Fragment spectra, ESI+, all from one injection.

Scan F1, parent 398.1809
336.1433   69 (C17H22NO6+ (C2H6O2 lost)); 334.1634   35; 318.1329   47 (C17H20NO5+ (C2H8O3 lost)); 316.1542   33 (C18H22NO4+ (CH6O4 lost)); 290.1389   100 (C16H20NO4+); 288.1588   35 (C17H22NO3+); 272.1274   56 (C16H18NO3+); 245.1527   35 (C16H21O2+); 244.1331   31 (C15H18NO2+); 237.1117   26 (C13H17O4+); 209.1171   29 (C12H17O3+); 191.1066   26 (C12H15O2+); 144.0653   21 (C6H10NO3+); 100.0393   43 (C4H6NO2+)
Annotation: C19H28NO8+; most likely C19H27NO8 as [M+H]+. No structure assigned. Estimated probability 0.88. Retention time: 3.5 min.

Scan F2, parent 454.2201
454.2199   100 (C24H33NNaO6+ (precursor)); 452.2037   20; 436.2093   13 (C24H31NNaO5+ (H2O lost)); 412.1673   5; 411.1960   8; 410.1938   31 (C22H29NNaO5+ (C2H4O lost)); 408.1766   6; 316.1153   5 (C15H19NNaO5+); 285.1820   13 (C17H26NaO2+); 282.1105   13 (C15H17NNaO3+); 246.0735   40 (C11H13NNaO4+); 213.1276   6 (C15H17O+); 210.0374   11 (C7H9NNaO5+); 160.0605   14 (C6H10NO4+)
Annotation: Tentative composition C24H33NNaO6+. Estimated probability 0.82. Retention time: 3.4 min.

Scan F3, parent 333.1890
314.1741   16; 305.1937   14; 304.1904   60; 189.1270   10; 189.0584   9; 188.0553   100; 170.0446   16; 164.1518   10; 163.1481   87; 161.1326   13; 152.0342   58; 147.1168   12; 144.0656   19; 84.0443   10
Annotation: Fragments with one fitting formula: 163.1481 C12H19+, 147.1168 C11H15+, 144.0656 C6H10NO3+, 84.0443 C4H6NO+. Retention time: 3.7 min.

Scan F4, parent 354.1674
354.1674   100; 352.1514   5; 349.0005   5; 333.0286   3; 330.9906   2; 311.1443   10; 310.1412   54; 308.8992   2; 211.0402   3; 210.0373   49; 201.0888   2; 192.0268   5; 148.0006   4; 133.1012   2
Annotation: Ion formula C19H25NNaO4+; adduct and structure open. This ion alone may not settle the call. Retention time: 3.8 min.

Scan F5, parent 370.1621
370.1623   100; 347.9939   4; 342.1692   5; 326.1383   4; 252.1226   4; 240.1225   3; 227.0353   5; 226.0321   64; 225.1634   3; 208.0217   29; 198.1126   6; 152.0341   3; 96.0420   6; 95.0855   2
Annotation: Tentative composition C19H25NNaO5+. Retention time: 3.8 min.

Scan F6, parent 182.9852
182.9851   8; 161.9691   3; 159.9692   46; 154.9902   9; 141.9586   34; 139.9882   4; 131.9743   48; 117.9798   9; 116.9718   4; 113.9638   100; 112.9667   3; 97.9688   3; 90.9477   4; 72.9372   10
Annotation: Reads as inorganic or metal-containing ion. Estimated probability 0.80. Retention time: 4.1 min.

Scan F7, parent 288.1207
288.1206   13 (C14H19NNaO4+ (precursor)); 271.0594   5; 261.0768   11; 245.1025   8; 219.0652   5 (C12H11O4+ (C2H8NNa lost)); 213.0543   6; 205.0470   6 (C9H10NaO4+ (C5H9N lost)); 188.0403   10; 187.0367   100 (C9H8NaO3+); 146.1178   20 (C7H16NO2+); 124.0734   41 (C5H11NNaO+); 114.0914   14 (C6H12NO+); 86.0965   20 (C5H12N+); 72.0810   7 (C4H10N+)
Annotation: C14H19NNaO4+; most likely C14H19NO4 as [M+Na]+. No structure assigned. Estimated probability 0.72. Retention time: 3.3 min.

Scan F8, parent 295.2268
277.2162   100 (C18H29O2+ (H2O lost)); 151.1118   61 (C10H15O+); 125.0962   64 (C8H13O+); 121.1014   45 (C9H13+); 111.0807   44 (C7H11O+); 109.1013   48 (C8H13+); 107.0856   51 (C8H11+); 99.0805   75 (C6H11O+); 97.1012   51 (C7H13+); 95.0856   69 (C7H11+); 93.0700   53 (C7H9+); 81.0699   72 (C6H9+); 71.0856   82 (C5H11+); 67.0544   59 (C5H7+)
Annotation: C18H31O3+; most likely C18H30O3 as [M+H]+. No structure assigned. Likely class: Fatty Acyls. Estimated probability 0.96. Retention time: 4.0 min.

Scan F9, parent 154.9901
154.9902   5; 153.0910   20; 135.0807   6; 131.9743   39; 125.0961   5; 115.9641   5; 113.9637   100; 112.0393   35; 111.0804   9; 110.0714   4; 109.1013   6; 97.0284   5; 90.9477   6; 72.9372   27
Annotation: Reads as inorganic or metal-containing ion. Estimated probability 0.80. Retention time: 3.4 min.

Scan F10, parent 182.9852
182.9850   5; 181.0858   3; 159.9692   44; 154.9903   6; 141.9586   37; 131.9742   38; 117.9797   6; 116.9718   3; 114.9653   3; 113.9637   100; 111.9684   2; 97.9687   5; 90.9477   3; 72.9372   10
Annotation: Reads as inorganic or metal-containing ion. Estimated probability 0.80. Retention time: 3.5 min.

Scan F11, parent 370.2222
370.2218   79 (C19H32NO6+ (precursor)); 334.2013   23 (C19H28NO4+ (2 H2O lost)); 329.1720   44; 253.1264   9; 252.1229   69 (C13H18NO4+); 240.1230   18 (C12H18NO4+); 225.1633   10 (C17H21+); 224.1280   64 (C12H18NO3+); 199.1156   10; 198.1124   100 (C10H16NO3+); 168.0655   15 (C8H10NO3+); 153.0910   13 (C9H13O2+); 95.0856   10 (C7H11+); 83.0857   12 (C6H11+)
Annotation: Tentative composition C19H32NO6+. Estimated probability 0.81. Retention time: 3.9 min.

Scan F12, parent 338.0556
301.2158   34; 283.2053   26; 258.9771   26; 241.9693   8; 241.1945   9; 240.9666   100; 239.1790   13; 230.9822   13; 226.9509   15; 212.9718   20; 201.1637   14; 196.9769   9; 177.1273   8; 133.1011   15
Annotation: Fragments with one fitting formula: 133.1011 C10H13+. Retention time: 3.5 min.

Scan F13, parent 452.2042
452.2045   100 (C24H31NNaO6+ (precursor)); 450.2466   20; 410.1937   16 (C22H29NNaO5+ (C2H2O lost)); 409.1798   8; 408.1779   31 (C22H27NNaO5+ (C2H4O lost)); 227.1799   11 (C17H23+); 188.0555   27 (C7H10NO5+); 173.1323   10; 161.1326   26; 152.0345   14 (C7H6NO3+); 144.0655   13 (C6H10NO3+); 105.0700   8 (C8H9+); 100.0393   10 (C4H6NO2+); 73.0285   7 (C3H5O2+)
Annotation: Tentative composition C24H31NNaO6+. This ion alone may not settle the call. Estimated probability 0.79. Retention time: 3.8 min.

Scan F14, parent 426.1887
426.1884   100 (C22H29NNaO6+ (precursor)); 424.2118   3; 383.1648   13; 382.1615   58 (C20H25NNaO5+ (C2H4O lost)); 381.1792   11; 380.1832   2; 257.1523   2; 241.1587   2; 210.0369   2; 198.1122   2; 173.1326   2; 117.0908   2; 73.0284   2; 59.0495   7 (C3H7O+)
Annotation: C22H29NNaO6+; most likely C22H29NO6 as [M+Na]+. No structure assigned. Estimated probability 0.89. Retention time: 3.9 min.

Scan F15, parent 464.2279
362.1614   34; 241.1593   51 (C17H21O+); 203.1064   32 (C13H15O2+); 188.0553   70 (C7H10NO5+); 187.1116   100 (C13H15O+); 173.1325   44; 161.1323   66; 160.0601   32 (C6H10NO4+); 152.0342   44 (C7H6NO3+); 144.0657   45; 105.0699   50 (C8H9+); 102.0550   42; 99.0443   35 (C5H7O2+); 74.0602   37
Annotation: Tentative composition C24H34NO8+. Estimated probability 0.84. Retention time: 3.9 min.

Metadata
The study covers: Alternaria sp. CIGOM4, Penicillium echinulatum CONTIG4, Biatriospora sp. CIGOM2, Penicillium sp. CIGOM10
MS platform: Q Exactive Plus
Material: fungal solid rice culture extract
Extract: methanol-chloroform 1:1, defatted with hexane
Title: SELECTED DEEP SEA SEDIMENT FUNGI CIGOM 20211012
Tags: marine fungi, deep-sea sediments, metabolomics
MassIVE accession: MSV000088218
